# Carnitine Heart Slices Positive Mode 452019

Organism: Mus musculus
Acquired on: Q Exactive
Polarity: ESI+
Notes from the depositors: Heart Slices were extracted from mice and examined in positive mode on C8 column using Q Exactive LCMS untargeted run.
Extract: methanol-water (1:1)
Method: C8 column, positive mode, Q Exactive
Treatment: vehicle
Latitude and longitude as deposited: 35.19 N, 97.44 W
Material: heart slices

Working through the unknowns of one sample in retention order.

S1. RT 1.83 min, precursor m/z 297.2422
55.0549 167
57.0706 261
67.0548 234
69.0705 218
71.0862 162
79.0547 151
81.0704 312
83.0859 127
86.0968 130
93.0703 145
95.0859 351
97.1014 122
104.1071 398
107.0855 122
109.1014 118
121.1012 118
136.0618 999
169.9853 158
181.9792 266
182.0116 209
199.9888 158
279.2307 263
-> Small ions: 121.1012 C9H13+, 109.1014 C8H13+, 107.0855 C8H11+, 104.1071 C5H14NO+, 97.1014 C7H13+, 95.0859 C7H11+, 93.0703 C7H9+, 86.0968 C5H12N+, 83.0859 C6H11+, 81.0704 C6H9+, 79.0547 C6H7+, 71.0862 C5H11+, 69.0705 C5H9+, 67.0548 C5H7+, 57.0706 C4H9+, 55.0549 C4H7+. Formula: undetermined. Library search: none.

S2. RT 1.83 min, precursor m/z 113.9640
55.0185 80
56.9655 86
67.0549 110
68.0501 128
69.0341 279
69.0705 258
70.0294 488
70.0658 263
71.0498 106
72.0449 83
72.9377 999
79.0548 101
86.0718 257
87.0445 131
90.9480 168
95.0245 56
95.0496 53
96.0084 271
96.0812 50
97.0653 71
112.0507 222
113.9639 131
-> Likely iron adduct ion: FeC2H4NO+. A better scan would help confirm this. Confidence 0.95.

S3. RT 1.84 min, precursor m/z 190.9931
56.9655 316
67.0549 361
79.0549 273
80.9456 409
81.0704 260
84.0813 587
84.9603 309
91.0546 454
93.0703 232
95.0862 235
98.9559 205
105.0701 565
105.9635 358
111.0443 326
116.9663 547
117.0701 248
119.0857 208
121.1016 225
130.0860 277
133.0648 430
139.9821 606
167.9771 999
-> Likely inorganic or metal-containing ion. A better scan would help confirm this. Confidence 0.78.
